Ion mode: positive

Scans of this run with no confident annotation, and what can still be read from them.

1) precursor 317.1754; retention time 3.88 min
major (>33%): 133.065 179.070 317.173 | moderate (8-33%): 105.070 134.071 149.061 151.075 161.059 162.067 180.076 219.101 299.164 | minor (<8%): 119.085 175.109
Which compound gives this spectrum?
Ion C19H25O4+, likely [M+H]+ of C19H24O4; structure open. Confidence 0.73.
Fragment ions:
- 105.070 C8H9+
- 119.085 C9H11+
- 133.065 C9H9O+
- 151.075 C9H11O2+
- 161.059 C10H9O2+
- 162.067 C10H10O2+•
- 179.070 C10H11O3+
- 219.101 C13H15O3+ (C6H10O lost)
- 299.164 C19H23O3+ (H2O lost)
- 317.173 precursor

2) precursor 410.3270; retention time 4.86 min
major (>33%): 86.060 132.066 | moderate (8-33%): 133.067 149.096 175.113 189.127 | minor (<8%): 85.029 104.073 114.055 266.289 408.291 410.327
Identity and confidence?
Tentative composition C24H44NO4+. Class: Carboxylic acids and derivatives. Confidence 0.67.
Fragment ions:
- 85.029 C4H5O2+
- 86.060 C4H8NO+
- 114.055 C5H8NO2+
- 132.066 C5H10NO3+
- 149.096 C10H13O+
- 189.127 C13H17O+
- 410.327 precursor

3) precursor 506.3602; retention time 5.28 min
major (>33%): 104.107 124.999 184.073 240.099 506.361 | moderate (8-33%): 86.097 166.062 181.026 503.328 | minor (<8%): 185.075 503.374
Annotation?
Tentatively the lipid LPC O-18:2 (C26H52NO6P, [M+H]+). Confidence 0.51.
Fragment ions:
- 86.097 C5H12N+
- 104.107 C5H14NO+
- 124.999 C2H6O4P+
- 166.062 C5H13NO3P+
- 181.026 C5H10O5P+
- 184.073 C5H15NO4P+
- 240.099 C8H19NO5P+
- 506.361 precursor

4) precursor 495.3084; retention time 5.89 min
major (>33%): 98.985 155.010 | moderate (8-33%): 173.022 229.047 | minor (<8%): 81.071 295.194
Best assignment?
Ion C24H48O8P+, likely [M+H]+ of C24H47O8P; structure open. Class: Glycerophospholipids. Confidence 0.98.
Fragment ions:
- 98.985 H4O4P+
- 155.010 C3H8O5P+
- 173.022 C3H10O6P+
- 229.047 C6H14O7P+

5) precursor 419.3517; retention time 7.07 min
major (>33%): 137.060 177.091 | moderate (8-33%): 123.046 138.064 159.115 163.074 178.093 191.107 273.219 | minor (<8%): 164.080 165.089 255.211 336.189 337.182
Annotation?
Tentative composition C27H47O3+. Another ion of the same compound would help confirm this. Confidence 0.57.
Fragment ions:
- 137.060 C8H9O2+
- 177.091 C11H13O2+
- 191.107 C12H15O2+

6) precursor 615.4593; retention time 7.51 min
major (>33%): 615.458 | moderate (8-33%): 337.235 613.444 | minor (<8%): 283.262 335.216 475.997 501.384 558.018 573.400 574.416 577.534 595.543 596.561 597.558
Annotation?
Tentative composition C36H64NaO6+.

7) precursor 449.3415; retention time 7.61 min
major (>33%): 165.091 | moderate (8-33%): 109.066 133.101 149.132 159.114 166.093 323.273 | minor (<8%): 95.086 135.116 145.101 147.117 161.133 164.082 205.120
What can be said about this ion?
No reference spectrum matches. Tentative formulas, best first: C31H45O2+ (52% of fragment height). If C31H45O2+: peaks explained: 323.273 C24H35+, 165.091 C10H13O2+, 161.133 C12H17+, 149.132 C11H17+, 147.117 C11H15+, 145.101 C11H13+, 135.116 C10H15+, 133.101 C10H13+, 109.066 C7H9O+, 95.086 C7H11+.

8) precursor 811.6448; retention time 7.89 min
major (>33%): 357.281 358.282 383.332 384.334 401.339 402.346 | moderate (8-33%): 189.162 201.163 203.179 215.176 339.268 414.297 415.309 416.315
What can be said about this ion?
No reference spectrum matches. No formula scored well.
